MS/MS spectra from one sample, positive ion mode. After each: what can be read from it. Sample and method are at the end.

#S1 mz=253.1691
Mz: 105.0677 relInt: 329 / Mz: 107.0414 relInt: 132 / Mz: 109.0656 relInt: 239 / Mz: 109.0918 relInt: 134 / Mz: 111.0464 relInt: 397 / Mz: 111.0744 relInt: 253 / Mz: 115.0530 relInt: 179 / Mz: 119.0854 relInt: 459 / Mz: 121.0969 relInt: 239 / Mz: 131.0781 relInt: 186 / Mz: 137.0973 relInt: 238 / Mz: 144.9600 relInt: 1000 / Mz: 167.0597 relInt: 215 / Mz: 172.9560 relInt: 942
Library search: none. No confident formula. Small ions: 121.0969 C4H13N2O2+, 119.0854 C9H11+. RT = 1975 s

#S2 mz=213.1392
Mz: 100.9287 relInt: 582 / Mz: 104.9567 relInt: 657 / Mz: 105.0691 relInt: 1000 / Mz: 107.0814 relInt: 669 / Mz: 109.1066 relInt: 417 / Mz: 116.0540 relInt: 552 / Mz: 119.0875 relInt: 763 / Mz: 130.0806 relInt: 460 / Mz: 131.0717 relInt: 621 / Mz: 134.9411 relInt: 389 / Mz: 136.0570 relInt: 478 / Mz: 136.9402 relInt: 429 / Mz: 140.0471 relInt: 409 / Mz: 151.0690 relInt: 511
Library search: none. No confident formula. Small ions: 107.0814 C3H11N2O2+. RT = 1974 s

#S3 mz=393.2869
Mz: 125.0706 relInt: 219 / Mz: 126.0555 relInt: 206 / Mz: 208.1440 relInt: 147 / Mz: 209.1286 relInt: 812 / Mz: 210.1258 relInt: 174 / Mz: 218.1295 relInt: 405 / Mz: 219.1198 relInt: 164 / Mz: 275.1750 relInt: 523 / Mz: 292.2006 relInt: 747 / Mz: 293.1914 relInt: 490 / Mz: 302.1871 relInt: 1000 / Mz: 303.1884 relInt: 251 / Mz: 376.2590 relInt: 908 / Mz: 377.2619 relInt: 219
Tentatively CC(C)(C)C(=O)Nc1cc(NC(=O)C(C)(C)C)cc(NC(=O)C(C)(C)C)c1 or a related isomer (C21H33N3O3, [M+NH4]+). (p = 0.51). RT = 2020 s.
Peak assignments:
  125.0706: C6H9N2O+
  126.0555: C6H8NO2+
  208.1440: C11H18N3O+ (C10H19NO2 lost)
  209.1286: C11H17N2O2+ (C10H20N2O lost)
  210.1258: C12H18O3+•
  218.1295: C12H16N3O+ (C9H21NO2 lost)
  275.1750: C16H23N2O2+ (C5H14N2O lost)
  302.1871: C19H26O3+•
  376.2590: C21H34N3O3+ (NH3 lost)
Candidates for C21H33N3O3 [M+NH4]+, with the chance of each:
  CC(C)(C)C(=O)Nc1cc(NC(=O)C(C)(C)C)cc(NC(=O)C(C)(C)C)c1: 0.28
  something else: 0.72

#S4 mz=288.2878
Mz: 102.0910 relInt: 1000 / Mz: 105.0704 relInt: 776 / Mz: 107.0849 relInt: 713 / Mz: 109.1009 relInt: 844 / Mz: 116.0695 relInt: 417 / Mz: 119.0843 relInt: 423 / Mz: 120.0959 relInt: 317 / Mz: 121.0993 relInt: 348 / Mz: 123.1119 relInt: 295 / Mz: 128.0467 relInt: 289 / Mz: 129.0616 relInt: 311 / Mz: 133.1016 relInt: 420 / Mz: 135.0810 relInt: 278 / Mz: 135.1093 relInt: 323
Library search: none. No confident formula. Small ions: 102.0910 C5H12NO+. RT = 2014 s

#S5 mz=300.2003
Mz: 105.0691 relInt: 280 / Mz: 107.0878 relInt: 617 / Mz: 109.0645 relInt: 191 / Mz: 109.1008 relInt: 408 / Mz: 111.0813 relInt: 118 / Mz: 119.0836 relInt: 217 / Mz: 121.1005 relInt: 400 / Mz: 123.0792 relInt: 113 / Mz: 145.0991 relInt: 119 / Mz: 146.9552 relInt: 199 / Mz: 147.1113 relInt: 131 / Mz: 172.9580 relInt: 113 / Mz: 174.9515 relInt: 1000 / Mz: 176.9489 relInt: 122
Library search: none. No confident formula. Small ions: 109.1008 C8H13+, 109.0645 C7H9O+. RT = 2009 s

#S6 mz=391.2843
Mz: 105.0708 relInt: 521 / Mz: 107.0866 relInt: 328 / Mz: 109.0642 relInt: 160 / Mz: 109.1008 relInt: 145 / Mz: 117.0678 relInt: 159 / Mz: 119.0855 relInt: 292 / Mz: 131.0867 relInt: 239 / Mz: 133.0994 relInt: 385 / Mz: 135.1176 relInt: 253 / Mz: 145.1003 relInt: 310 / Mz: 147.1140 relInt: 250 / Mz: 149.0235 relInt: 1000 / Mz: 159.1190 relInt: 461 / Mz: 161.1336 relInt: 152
Ion formula probably C24H39O4+. (p = 0.59). RT = 2033 s.
Peak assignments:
  105.0708: C8H9+
  107.0866: C8H11+
  109.0642: C7H9O+
  109.1008: C8H13+
  119.0855: C9H11+
  135.1176: C10H15+
  145.1003: C11H13+
  149.0235: C8H5O3+

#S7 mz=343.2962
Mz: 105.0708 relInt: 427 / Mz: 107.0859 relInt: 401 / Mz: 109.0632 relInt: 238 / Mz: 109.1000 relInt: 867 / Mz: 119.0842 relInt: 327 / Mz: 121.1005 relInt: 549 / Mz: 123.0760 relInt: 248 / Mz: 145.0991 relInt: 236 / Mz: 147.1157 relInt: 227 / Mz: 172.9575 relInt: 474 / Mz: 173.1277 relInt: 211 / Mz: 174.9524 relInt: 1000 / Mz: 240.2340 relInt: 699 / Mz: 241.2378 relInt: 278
Ion formula probably C19H39N2O3+. RT = 2030 s

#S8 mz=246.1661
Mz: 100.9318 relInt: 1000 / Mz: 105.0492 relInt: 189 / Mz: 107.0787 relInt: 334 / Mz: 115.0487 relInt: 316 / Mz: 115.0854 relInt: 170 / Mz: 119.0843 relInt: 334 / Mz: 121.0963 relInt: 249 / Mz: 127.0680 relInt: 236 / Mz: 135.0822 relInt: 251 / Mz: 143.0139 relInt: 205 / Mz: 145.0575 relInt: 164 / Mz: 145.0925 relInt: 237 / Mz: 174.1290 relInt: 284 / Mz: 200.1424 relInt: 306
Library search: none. No confident formula. RT = 1983 s

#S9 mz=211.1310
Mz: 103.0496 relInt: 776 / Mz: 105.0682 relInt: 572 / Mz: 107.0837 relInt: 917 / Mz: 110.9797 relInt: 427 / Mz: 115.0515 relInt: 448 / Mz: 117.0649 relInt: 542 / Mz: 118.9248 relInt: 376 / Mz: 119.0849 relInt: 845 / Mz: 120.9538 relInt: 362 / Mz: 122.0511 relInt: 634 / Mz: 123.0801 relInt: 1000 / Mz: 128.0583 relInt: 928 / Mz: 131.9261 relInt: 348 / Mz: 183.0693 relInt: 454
Ion formula probably C10H20NaO3+. Much of the strong signal is not assigned to this ion. RT = 1984 s

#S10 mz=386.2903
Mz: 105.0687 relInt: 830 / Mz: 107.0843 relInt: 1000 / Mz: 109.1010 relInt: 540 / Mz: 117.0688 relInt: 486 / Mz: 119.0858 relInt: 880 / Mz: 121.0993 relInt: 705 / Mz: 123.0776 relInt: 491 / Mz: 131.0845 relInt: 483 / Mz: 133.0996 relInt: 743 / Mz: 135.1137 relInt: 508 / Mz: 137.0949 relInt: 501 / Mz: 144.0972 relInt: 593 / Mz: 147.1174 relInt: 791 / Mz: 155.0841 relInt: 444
Ion formula probably C21H40NO5+. RT = 2015 s

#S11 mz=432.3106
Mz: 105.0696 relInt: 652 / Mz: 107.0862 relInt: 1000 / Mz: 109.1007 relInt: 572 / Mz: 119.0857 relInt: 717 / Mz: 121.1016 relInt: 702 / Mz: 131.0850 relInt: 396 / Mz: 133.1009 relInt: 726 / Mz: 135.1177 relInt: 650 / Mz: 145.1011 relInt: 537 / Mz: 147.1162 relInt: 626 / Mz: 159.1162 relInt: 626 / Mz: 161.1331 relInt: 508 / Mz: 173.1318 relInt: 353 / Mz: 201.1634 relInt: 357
Tentatively Glycoursodeoxycholic acid, CC(CCC(=O)NCC(=O)O)C1CCC2C3C(O)CC4CC(O)CCC4(C)C3CCC12C or a related isomer (C26H43NO5, [M+H-H2O]+). (p = 0.62). RT = 2027 s.
Peak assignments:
  105.0696: C8H9+
  107.0862: C8H11+
  109.1007: C8H13+
  119.0857: C9H11+
  121.1016: C9H13+
  131.0850: C10H11+
  133.1009: C10H13+
  135.1177: C10H15+
  145.1011: C11H13+
  147.1162: C11H15+
  159.1162: C12H15+
  161.1331: C12H17+
  173.1318: C13H17+
  201.1634: C15H21+
Candidates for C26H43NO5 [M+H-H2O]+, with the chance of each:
  glycodeoxycholic acid, CC(CCC(=O)NCC(=O)O)C1CCC2C3CCC4CC(O)CCC4(C)C3CC(O)C12C: 0.08
  Glycoursodeoxycholic acid, CC(CCC(=O)NCC(=O)O)C1CCC2C3C(O)CC4CC(O)CCC4(C)C3CCC12C: 0.04
  Glycohyodeoxycholic acid, CC(CCC(=O)NCC(=O)O)C1CCC2C3CC(O)C4CC(O)CCC4(C)C3CCC12C: 0.03
  something else: 0.85

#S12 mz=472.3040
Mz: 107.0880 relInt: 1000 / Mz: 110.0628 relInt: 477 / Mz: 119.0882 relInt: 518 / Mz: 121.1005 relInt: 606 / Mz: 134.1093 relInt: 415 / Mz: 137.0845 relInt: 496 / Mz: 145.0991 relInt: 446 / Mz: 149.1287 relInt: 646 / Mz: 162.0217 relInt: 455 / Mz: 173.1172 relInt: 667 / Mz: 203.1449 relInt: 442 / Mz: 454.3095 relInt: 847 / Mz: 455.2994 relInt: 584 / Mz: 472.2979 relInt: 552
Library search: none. No confident formula. Small ions: 173.1172 C9H17O3+, 149.1287 C6H17N2O2+. RT = 2001 s

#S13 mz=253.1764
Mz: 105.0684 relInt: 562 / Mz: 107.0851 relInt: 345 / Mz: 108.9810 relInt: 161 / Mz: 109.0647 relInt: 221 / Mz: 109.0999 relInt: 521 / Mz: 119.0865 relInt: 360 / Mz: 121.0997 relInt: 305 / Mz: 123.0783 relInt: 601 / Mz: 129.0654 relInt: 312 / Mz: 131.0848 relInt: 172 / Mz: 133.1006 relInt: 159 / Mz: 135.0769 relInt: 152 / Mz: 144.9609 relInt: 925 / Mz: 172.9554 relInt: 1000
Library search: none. No confident formula. RT = 2005 s

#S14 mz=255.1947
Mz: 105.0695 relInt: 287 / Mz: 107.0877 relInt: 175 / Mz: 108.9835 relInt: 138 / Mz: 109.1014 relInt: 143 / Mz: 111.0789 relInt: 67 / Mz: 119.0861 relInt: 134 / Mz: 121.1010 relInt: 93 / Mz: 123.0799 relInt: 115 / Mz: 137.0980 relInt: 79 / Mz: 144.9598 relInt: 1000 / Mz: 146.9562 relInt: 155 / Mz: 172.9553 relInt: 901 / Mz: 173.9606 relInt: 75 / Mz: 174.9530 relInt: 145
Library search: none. No confident formula. Small ions: 121.1010 C9H13+, 109.1014 C8H13+. RT = 2010 s

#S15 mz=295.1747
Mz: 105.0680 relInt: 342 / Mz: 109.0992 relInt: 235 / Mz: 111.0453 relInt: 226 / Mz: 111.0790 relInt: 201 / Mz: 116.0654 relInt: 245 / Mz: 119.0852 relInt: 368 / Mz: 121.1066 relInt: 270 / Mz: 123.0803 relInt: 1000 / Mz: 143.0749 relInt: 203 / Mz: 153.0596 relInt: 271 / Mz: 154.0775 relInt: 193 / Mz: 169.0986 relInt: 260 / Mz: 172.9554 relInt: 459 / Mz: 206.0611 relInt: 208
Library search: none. No confident formula. RT = 1976 s

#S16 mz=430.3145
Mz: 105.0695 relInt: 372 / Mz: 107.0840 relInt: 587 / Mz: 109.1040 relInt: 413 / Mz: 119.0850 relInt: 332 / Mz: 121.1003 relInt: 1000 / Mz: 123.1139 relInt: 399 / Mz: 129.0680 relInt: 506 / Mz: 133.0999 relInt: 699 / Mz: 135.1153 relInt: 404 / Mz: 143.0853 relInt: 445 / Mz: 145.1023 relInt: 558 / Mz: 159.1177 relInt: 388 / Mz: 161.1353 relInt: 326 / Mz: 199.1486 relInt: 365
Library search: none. No confident formula. Small ions: 143.0853 C11H11+, 105.0695 C8H9+. RT = 2011 s

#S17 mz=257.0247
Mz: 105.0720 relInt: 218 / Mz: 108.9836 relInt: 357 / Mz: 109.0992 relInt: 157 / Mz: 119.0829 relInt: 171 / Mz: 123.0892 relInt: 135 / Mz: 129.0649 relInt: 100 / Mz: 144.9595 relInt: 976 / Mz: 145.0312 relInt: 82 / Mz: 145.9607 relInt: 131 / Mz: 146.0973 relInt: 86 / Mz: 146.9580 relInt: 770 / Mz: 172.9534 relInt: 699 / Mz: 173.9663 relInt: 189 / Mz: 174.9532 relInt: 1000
Reads as inorganic or metal-containing ion. (p = 0.80). RT = 1991 s

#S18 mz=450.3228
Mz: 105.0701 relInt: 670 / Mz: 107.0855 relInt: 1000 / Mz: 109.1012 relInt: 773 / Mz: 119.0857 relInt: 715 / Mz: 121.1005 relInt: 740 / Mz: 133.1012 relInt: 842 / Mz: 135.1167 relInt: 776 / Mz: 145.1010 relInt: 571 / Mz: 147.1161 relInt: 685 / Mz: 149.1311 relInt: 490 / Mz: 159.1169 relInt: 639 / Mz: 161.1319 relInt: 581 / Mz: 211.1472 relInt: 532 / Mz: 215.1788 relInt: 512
Tentatively glycodeoxycholic acid, CC(CCC(=O)NCC(=O)O)C1CCC2C3CCC4CC(O)CCC4(C)C3CC(O)C12C or a related isomer (C26H43NO5, [M+H]+). Likely class: Steroids and steroid derivatives. (p = 0.69). RT = 2028 s.
Peak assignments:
  105.0701: C8H9+
  107.0855: C8H11+
  109.1012: C8H13+
  119.0857: C9H11+
  121.1005: C9H13+
  133.1012: C10H13+
  135.1167: C10H15+
  145.1010: C11H13+
  147.1161: C11H15+
  159.1169: C12H15+
  161.1319: C12H17+
  215.1788: C16H23+
Candidates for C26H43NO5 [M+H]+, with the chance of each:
  glycodeoxycholic acid, CC(CCC(=O)NCC(=O)O)C1CCC2C3CCC4CC(O)CCC4(C)C3CC(O)C12C: 0.17
  something else: 0.83

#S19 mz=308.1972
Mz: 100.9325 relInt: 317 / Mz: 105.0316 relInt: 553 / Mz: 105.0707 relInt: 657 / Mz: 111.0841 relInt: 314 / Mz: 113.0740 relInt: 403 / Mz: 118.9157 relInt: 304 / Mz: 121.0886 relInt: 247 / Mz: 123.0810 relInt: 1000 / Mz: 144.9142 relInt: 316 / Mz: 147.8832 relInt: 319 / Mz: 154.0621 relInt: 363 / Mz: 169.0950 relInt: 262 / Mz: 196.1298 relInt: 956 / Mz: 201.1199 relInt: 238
Ion formula probably C16H26N3O3+. Much of the strong signal is not assigned to this ion. RT = 1977 s

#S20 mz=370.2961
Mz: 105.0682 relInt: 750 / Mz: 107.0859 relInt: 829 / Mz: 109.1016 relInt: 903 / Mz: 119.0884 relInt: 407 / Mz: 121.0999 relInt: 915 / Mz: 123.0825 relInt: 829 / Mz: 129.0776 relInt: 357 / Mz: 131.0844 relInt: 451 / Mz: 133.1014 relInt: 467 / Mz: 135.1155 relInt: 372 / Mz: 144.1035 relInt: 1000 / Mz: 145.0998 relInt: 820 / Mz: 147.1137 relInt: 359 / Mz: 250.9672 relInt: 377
Ion formula C21H40NO4+; adduct and structure open. Much of the strong signal is not assigned to this ion. RT = 2031 s

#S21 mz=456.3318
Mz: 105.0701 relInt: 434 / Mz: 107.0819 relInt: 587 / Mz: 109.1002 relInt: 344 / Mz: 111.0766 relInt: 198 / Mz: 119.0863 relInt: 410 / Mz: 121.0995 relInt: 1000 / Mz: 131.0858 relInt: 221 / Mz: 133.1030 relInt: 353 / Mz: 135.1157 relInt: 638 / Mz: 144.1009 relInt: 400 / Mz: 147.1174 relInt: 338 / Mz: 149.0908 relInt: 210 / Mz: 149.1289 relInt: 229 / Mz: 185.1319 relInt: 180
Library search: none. No confident formula. Small ions: 149.1289 C6H17N2O2+, 147.1174 C11H15+, 131.0858 C10H11+, 107.0819 C3H11N2O2+, 105.0701 C8H9+. RT = 2013 s

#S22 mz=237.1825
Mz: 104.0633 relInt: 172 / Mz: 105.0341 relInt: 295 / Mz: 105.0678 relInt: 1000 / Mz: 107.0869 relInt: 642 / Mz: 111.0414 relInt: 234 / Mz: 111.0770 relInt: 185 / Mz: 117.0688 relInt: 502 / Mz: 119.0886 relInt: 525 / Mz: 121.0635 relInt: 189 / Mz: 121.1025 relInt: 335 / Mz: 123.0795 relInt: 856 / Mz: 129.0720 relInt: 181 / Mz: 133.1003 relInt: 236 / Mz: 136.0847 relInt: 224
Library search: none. No confident formula. RT = 2016 s

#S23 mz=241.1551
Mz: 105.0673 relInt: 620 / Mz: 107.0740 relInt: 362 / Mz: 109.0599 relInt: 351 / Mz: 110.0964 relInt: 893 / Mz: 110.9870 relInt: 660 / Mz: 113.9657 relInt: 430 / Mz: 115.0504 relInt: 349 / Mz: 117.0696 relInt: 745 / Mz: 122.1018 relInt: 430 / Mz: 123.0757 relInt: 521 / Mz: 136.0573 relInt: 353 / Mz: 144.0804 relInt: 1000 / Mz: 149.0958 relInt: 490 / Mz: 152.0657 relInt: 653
Ion formula probably C12H21N2O3+. Much of the strong signal is not assigned to this ion. RT = 1990 s

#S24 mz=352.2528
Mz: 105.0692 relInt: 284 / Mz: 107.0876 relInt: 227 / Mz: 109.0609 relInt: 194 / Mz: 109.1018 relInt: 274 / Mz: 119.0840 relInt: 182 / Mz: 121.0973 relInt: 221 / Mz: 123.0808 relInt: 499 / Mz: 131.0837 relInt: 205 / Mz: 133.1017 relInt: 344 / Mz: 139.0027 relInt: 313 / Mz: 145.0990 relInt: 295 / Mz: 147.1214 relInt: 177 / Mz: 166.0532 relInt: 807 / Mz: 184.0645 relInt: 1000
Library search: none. No confident formula. Small ions: 133.1017 C10H13+, 121.0973 C4H13N2O2+. RT = 2032 s

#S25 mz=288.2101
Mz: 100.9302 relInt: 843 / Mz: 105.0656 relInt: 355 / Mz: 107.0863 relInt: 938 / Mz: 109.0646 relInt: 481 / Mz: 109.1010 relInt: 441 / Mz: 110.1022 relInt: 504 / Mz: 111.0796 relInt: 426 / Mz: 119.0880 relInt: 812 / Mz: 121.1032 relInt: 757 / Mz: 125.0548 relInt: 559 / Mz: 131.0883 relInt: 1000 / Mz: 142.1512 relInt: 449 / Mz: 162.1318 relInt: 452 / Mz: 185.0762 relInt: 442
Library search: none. No confident formula. Losses from the precursor: C6H10O4 to 142.1512. Small ions: 109.1010 C8H13+. RT = 1987 s

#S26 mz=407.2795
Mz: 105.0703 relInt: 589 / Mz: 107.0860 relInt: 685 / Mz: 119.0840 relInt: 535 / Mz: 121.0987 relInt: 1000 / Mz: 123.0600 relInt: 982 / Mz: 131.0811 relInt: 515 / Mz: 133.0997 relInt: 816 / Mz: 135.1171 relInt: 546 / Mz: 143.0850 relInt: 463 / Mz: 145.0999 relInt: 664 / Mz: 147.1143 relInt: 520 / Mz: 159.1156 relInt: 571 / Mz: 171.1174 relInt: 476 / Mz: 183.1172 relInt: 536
Ion formula probably C24H39O5+. Much of the strong signal is not assigned to this ion. RT = 2000 s

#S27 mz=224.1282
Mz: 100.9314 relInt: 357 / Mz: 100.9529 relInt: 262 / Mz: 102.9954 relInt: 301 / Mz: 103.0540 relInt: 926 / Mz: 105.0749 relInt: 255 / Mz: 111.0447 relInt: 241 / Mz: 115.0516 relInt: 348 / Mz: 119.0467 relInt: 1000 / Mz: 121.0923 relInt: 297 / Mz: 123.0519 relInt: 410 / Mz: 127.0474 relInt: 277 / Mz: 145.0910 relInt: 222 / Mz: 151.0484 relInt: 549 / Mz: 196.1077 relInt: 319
Ion formula probably C12H18NO3+. A better scan would help confirm this. Much of the strong signal is not assigned to this ion. RT = 1980 s

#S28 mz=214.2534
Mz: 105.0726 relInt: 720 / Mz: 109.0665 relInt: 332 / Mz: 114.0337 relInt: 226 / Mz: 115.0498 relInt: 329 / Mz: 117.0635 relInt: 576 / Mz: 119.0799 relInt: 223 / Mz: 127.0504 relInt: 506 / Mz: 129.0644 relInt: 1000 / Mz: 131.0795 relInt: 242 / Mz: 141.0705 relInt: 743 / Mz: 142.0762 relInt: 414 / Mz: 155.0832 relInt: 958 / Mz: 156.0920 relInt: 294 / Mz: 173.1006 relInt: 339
Ion formula probably C14H32N+. Much of the strong signal is not assigned to this ion. RT = 2022 s

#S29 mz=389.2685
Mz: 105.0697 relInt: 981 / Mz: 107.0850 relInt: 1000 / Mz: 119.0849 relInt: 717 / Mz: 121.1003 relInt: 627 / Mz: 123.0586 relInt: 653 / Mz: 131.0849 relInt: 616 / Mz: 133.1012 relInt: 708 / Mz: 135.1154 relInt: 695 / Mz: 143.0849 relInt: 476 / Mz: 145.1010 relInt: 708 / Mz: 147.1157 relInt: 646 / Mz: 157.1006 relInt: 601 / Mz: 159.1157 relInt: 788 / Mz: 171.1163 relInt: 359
Ion formula probably C24H37O4+. (p = 0.73). RT = 2007 s.
Peak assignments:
  105.0697: C8H9+
  107.0850: C8H11+
  119.0849: C9H11+
  121.1003: C9H13+
  131.0849: C10H11+
  133.1012: C10H13+
  143.0849: C11H11+
  145.1010: C11H13+
  157.1006: C12H13+
  171.1163: C13H15+

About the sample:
Listed for the study as a whole: rat, mouse
Instrument: 6530 QTOF/MS
Preparation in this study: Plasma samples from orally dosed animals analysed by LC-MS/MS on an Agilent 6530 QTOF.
Sample: material: plasma; time: 1 h
Dataset: sildenafil oral dosing in vivo data at rat, mouse
